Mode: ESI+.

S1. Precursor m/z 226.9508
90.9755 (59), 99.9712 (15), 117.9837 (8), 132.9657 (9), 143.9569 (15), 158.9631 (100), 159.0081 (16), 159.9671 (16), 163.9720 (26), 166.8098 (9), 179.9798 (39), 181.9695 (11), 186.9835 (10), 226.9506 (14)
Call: Reads as salt cluster ion (C3HO4F3Na3+). A better scan would help confirm this. It comes off at 9.6 min.

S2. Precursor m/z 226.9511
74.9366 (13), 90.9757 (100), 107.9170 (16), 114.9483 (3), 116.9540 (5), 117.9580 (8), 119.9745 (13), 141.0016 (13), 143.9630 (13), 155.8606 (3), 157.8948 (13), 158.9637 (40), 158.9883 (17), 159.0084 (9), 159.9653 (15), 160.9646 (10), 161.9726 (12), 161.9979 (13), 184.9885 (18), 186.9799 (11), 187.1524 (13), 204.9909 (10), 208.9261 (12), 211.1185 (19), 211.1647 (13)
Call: Reads as salt cluster ion (C3HO4F3Na3+). A better scan would help confirm this. It comes off at 9.7 min.

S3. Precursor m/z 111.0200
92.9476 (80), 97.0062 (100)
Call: Likely formula C2H7O3P ([M+H]+, ion C2H8O3P+). A better scan would help confirm this. It comes off at 9.7 min.
Assigned peaks: m/z 97.0062 CH6O3P+

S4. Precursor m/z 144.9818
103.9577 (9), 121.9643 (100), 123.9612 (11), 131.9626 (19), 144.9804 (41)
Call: Likely inorganic or metal-containing ion. It comes off at 9.7 min.

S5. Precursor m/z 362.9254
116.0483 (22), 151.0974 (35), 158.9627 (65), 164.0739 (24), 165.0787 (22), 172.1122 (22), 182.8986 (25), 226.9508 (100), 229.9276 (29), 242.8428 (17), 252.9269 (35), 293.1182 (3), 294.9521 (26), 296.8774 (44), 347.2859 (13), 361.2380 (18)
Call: Likely inorganic or metal-containing ion. A better scan would help confirm this. It comes off at 9.7 min.

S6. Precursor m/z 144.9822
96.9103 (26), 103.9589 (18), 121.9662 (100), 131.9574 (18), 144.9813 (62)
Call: Reads as iron adduct ion (FeC3H7NO2+). It comes off at 9.8 min.

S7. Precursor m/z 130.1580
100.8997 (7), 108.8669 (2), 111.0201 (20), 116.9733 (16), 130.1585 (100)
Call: Ion formula probably C8H20N+. A better scan would help confirm this. It comes off at 9.8 min.

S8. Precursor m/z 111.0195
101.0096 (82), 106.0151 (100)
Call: Ion formula probably C2H8O3P+. A better scan would help confirm this. It comes off at 9.8 min.

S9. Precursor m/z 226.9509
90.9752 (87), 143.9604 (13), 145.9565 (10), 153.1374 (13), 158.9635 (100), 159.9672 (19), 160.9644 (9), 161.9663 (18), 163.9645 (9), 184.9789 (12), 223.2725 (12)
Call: Likely inorganic or metal-containing ion. It comes off at 9.8 min.

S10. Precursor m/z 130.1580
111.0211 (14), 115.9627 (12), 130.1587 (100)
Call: Ion formula probably C8H20N+. A better scan would help confirm this. It comes off at 9.8 min.

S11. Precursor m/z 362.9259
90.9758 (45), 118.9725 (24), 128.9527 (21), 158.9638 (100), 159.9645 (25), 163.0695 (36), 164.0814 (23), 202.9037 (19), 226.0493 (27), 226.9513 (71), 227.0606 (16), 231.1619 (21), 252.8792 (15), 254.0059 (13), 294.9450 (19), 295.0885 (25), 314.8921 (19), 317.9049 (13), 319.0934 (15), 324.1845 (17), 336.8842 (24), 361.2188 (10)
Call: Likely inorganic or metal-containing ion. A better scan would help confirm this. It comes off at 9.9 min.

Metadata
Species: Homo sapiens
Instrument: maXis
Clinical group: healthy
Treatment: personal products resumed
Method: C18 positive ESI, maXis Q-TOF
Time: week 8
Material: skin swab, Face
Project: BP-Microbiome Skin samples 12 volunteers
